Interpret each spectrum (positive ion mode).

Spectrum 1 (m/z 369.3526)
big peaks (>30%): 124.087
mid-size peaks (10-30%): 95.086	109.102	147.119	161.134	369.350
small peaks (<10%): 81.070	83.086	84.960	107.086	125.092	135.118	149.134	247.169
Ion formula C27H45+; adduct and structure open. Much of the strong signal is not assigned to this ion. RT 7.9 min.

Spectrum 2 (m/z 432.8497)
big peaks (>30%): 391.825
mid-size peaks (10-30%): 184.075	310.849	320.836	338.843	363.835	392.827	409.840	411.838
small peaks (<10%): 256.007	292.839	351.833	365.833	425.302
Reads as inorganic or metal-containing ion. RT 7.9 min.

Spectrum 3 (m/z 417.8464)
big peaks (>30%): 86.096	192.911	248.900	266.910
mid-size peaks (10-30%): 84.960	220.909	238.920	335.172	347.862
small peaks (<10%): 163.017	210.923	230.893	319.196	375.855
Reads as inorganic or metal-containing ion. RT 7.9 min.

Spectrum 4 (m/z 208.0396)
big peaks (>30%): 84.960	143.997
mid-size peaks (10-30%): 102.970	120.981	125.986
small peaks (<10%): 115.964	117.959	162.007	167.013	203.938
Reads as calcium adduct ion (CaC7H10N3O2+). RT 7.9 min.

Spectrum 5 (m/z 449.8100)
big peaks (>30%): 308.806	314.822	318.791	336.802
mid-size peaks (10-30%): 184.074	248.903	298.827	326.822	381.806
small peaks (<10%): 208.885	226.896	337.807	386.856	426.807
Reads as inorganic or metal-containing ion. RT 7.8 min.

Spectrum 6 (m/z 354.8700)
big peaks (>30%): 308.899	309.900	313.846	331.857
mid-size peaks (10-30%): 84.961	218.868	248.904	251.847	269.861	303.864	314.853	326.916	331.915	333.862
Reads as inorganic or metal-containing ion. RT 7.9 min.

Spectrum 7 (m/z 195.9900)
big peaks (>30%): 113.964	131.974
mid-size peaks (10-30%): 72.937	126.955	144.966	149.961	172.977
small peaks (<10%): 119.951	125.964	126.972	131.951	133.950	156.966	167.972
Reads as inorganic or metal-containing ion. RT 7.9 min.

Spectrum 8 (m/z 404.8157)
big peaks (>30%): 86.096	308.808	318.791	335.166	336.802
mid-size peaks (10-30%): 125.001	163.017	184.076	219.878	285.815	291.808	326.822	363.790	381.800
Reads as inorganic or metal-containing ion. RT 7.9 min.

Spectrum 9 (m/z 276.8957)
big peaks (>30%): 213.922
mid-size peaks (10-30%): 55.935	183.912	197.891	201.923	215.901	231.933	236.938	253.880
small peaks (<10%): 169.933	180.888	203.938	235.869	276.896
Reads as inorganic or metal-containing ion. RT 7.8 min.

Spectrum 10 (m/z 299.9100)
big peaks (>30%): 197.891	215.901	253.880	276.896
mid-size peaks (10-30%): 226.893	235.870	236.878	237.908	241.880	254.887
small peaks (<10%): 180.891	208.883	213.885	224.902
Reads as inorganic or metal-containing ion. RT 7.8 min.

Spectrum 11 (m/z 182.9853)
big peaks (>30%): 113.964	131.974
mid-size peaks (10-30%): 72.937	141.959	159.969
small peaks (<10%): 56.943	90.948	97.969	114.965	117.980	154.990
Reads as inorganic or metal-containing ion. RT 7.9 min.

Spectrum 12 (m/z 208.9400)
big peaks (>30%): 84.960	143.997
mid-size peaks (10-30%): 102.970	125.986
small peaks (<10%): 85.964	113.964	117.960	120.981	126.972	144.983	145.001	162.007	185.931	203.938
Reads as inorganic or metal-containing ion. RT 7.9 min.

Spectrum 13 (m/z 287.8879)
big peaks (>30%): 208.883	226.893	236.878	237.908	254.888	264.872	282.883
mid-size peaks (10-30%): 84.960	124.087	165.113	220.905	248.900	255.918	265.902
Reads as inorganic or metal-containing ion. RT 7.8 min.

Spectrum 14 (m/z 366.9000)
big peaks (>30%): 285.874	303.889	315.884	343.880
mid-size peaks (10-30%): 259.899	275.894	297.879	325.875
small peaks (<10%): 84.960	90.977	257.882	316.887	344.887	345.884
Reads as inorganic or metal-containing ion. RT 7.9 min.

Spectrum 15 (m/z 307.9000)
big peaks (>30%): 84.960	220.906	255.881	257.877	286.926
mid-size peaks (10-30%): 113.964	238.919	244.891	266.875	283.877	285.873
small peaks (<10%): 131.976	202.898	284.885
Reads as inorganic or metal-containing ion. RT 7.9 min.

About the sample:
Acquired on: Q Exactive
Preparation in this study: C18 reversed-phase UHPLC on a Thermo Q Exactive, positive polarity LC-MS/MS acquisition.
Run type: pooled QC
Method: C18 RP-UHPLC, positive mode, Q Exactive
Data set: ONR HumanStudy
Repository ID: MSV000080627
